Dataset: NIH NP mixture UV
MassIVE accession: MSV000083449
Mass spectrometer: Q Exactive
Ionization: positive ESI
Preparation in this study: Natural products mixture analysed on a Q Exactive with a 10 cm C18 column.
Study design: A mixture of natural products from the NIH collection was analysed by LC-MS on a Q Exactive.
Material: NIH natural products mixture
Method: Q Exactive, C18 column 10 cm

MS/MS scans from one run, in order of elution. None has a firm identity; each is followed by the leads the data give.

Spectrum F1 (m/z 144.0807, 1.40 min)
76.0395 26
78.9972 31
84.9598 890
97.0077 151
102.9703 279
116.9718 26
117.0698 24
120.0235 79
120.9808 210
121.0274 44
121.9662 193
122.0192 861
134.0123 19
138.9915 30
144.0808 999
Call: Ion formula C10H10N+; adduct and structure open. May be an in-source fragment. Some main peaks are unassigned, so the spectrum may be mixed.

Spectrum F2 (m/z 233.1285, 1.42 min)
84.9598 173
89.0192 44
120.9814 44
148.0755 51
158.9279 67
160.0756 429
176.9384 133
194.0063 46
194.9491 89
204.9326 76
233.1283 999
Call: Ion formula probably C13H17N2O2+.

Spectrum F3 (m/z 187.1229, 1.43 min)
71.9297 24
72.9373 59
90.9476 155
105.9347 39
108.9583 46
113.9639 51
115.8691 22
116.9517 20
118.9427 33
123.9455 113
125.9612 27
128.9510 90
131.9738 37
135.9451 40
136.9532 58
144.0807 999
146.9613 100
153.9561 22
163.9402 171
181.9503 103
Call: Tentatively 2-Methyl-1,2,3,4-tetrahydro-beta-carboline, CN1CCc2c([nH]c3ccccc23)C1 (C12H14N2, [M+H]+).
Structure candidates for C12H14N2 [M+H]+, most likely first: 2-Methyl-1,2,3,4-tetrahydro-beta-carboline, CN1CCc2c([nH]c3ccccc23)C1: 0.58 | 2-Methyl-2,3,4,5-tetrahydro-1H-pyrido[4,3-b]indole, CN1CCc2[nH]c3ccccc3c2C1: 0.12 | Azepindole, c1ccc2c(c1)cc1n2CCCNC1: 0.05 | something else: 0.25
Fragment ions: 144.0807 C10H10N+ (C2H5N lost)

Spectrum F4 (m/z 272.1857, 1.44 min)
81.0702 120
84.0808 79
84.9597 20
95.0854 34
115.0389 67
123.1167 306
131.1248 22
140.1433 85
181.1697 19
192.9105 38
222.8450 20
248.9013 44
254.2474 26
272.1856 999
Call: [M+H]+ of C14H25NO4; a weak lead is COC(=O)CCC(=O)OC1CC(C)(C)NC(C)(C)C1 or something close to it.
Structure candidates for C14H25NO4 [M+H]+, most likely first: COC(=O)CCC(=O)OC1CC(C)(C)NC(C)(C)C1: 0.38 | CC1(C)CC(OC(=O)CCCC(=O)O)CC(C)(C)N1: 0.37 | something else: 0.25
Fragment ions: 81.0702 C6H9+ | 84.0808 C5H10N+ | 95.0854 C7H11+ | 115.0389 C5H7O3+ | 123.1167 C9H15+ | 140.1433 C9H18N+ | 272.1856 precursor

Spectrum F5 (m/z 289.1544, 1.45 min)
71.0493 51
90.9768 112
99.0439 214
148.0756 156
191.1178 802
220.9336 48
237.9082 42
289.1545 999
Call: Ion formula probably C16H21N2O3+. The call may need more than this one scan.
Fragment ions: 71.0493 C4H7O+ | 99.0439 C5H7O2+ | 148.0756 C9H10NO+ | 191.1178 C11H15N2O+ (C5H6O2 lost) | 289.1545 precursor

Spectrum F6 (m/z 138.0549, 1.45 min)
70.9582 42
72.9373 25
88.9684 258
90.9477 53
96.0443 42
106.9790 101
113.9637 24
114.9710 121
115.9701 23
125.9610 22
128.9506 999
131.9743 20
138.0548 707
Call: Ion formula probably C7H8NO2+. The call may need more than this one scan. Some main peaks are unassigned, so the spectrum may be mixed.

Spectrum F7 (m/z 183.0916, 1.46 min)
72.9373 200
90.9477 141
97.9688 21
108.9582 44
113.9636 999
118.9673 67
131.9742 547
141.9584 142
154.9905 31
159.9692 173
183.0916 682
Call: Reads as inorganic or metal-containing ion.

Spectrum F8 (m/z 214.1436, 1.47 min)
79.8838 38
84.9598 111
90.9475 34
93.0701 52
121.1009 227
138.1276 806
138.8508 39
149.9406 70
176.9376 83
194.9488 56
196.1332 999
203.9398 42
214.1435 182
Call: Ion C11H20NO3+, likely [M+H]+ of C11H19NO3; structure open.
Fragment ions: 93.0701 C7H9+ | 121.1009 C9H13+ (C2H7NO3 lost) | 138.1276 C9H16N+ (C2H4O3 lost) | 196.1332 C11H18NO2+ (H2O lost) | 214.1435 precursor

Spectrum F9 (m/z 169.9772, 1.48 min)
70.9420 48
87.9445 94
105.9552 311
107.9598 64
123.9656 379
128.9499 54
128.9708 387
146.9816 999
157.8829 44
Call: Reads as inorganic or metal-containing ion.

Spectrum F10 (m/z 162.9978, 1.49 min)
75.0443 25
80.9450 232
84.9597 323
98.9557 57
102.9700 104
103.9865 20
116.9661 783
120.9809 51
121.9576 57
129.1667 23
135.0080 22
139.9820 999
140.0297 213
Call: Reads as inorganic or metal-containing ion.

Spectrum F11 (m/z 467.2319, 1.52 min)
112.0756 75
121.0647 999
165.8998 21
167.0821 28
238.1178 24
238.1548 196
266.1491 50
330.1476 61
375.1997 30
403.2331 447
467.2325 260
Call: Candidate ion formulas, none certain: C22H35N4O5S+, score 0.17.

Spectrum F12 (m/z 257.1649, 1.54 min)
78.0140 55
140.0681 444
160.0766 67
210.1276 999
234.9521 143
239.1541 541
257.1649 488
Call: Ion C16H21N2O+, likely [M+H]+ of C16H20N2O; structure open.
Fragment ions: 160.0766 C10H10NO+ (C6H11N lost) | 210.1276 C15H16N+ (CH5NO lost) | 239.1541 C16H19N2+ (H2O lost) | 257.1649 precursor

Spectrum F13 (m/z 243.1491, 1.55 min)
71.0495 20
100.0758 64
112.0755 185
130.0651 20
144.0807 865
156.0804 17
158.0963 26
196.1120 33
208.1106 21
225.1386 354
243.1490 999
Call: Tentatively 1,2,3,4,6,7,12,12b-octahydroindolo[2,3-a]quinolizin-1-ol, OC1CCCN2CCc3c([nH]c4ccccc34)C12 (C15H18N2O, [M+H]+). Likely class: Indoles and derivatives.
Structure candidates for C15H18N2O [M+H]+, most likely first: 1,2,3,4,6,7,12,12b-octahydroindolo[2,3-a]quinolizin-1-ol, OC1CCCN2CCc3c([nH]c4ccccc34)C12: 0.54 | 1,2,3,4,6,7,12,12b-octahydroindolo[2,3-a]quinolizin-4-ol, OC1CCCC2c3[nH]c4ccccc4c3CCN12: 0.06 | something else: 0.40
Fragment ions: 100.0758 C5H10NO+ | 112.0755 C6H10NO+ | 144.0807 C10H10N+ (C5H9NO lost) | 225.1386 C15H17N2+ (H2O lost) | 243.1490 precursor

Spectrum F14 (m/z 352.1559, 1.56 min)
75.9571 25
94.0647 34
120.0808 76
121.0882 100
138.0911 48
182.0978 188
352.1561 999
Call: Unknown.

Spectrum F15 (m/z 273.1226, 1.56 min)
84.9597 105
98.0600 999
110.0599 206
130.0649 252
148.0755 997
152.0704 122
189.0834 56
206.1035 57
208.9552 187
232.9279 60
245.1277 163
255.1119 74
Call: Ion formula probably C15H17N2O3+.
Fragment ions: 98.0600 C5H8NO+ | 110.0599 C6H8NO+ | 130.0649 C9H8N+ | 148.0755 C9H10NO+ | 152.0704 C8H10NO2+ | 245.1277 C14H17N2O2+ (CO lost) | 255.1119 C15H15N2O2+ (H2O lost)
